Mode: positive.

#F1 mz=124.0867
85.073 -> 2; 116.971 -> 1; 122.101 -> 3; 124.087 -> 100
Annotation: The ion is C6H10N3+. A better scan would help confirm this. Observed at 13.2 min.

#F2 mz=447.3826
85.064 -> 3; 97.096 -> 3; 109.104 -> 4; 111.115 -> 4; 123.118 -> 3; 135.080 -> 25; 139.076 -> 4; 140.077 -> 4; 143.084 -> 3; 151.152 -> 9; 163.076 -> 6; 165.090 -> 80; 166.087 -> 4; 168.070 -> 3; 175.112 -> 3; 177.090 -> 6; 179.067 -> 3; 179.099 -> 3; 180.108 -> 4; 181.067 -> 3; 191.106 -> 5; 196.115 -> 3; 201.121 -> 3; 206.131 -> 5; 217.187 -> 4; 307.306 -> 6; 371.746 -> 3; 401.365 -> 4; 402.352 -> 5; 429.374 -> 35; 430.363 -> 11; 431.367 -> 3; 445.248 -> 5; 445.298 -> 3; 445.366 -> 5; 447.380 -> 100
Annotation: Tentative composition C29H51O3+. Estimated probability 0.86. Observed at 13.2 min.
Peak assignments: m/z 447.380 precursor; m/z 429.374 C29H49O2+; m/z 191.106 C12H15O2+; m/z 177.090 C11H13O2+; m/z 175.112 C12H15O+; m/z 165.090 C10H13O2+; m/z 163.076 C10H11O2+; m/z 143.084 C11H11+; m/z 139.076 C8H11O2+; m/z 135.080 C9H11O+; m/z 111.115 C8H15+; m/z 85.064 C5H9O+
Structure candidates for C29H50O3 [M+H]+, most likely first: 30% Tocopherylquinone, CC1=C(C)C(=O)C(CCC(C)(O)CCCC(C)CCCC(C)CCCC(C)C)=C(C)C1=O; 8% Cc1c(C)c2c(c(C)c1O)CCC(C)(CCCC(C)CC(O)CC(C)CCCC(C)C)O2; 6% 13-hydroxy-alpha-tocopherol, Cc1c(C)c2c(c(C)c1O)CCC(C)(CCCC(C)CCCC(C)CCCC(C)CO)O2; 4% Cc1c(C)c2c(c(C)c1O)CCC(C)(CCCC(C)CCCC(C)CCC(O)C(C)C)O2; 4% Cc1c(C)c2c(c(C)c1O)CCC(C)(CCCCCCCCCCCCCCCCO)O2; 48% other

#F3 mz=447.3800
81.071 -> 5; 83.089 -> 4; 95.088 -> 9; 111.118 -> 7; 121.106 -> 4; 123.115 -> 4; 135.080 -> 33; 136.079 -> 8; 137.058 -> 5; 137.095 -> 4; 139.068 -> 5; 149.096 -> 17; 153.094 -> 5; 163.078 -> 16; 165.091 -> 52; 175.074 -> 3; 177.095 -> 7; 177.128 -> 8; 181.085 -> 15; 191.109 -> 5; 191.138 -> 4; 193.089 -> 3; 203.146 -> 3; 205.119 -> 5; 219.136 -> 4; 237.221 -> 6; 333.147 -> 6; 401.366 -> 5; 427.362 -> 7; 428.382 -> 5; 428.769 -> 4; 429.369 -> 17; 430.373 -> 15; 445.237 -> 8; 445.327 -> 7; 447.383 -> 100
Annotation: Tentative composition C29H51O3+. A better scan would help confirm this. Estimated probability 0.84. Observed at 13.3 min.
Peak assignments: m/z 447.383 precursor; m/z 429.369 C29H49O2+; m/z 237.221 C16H29O+; m/z 219.136 C14H19O2+; m/z 205.119 C13H17O2+; m/z 181.085 C10H13O3+; m/z 175.074 C11H11O2+; m/z 165.091 C10H13O2+; m/z 149.096 C10H13O+; m/z 137.095 C9H13O+; m/z 137.058 C8H9O2+; m/z 135.080 C9H11O+; m/z 123.115 C9H15+; m/z 81.071 C6H9+
Structure candidates for C29H50O3 [M+H]+, most likely first: 34% Tocopherylquinone, CC1=C(C)C(=O)C(CCC(C)(O)CCCC(C)CCCC(C)CCCC(C)C)=C(C)C1=O; 3% 13-hydroxy-alpha-tocopherol, Cc1c(C)c2c(c(C)c1O)CCC(C)(CCCC(C)CCCC(C)CCCC(C)CO)O2; 63% other

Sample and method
Species: Mus musculus
Mass spectrometer: maXis
Material: feces
Method: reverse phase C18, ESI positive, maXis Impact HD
Treatment: high-fat diet
Strain: C57Bl/6
Time: 5 months
Extract: ethanol-water (9:1)
Antibiotics: none
Health: FVB, NASH driven HCC
Dataset: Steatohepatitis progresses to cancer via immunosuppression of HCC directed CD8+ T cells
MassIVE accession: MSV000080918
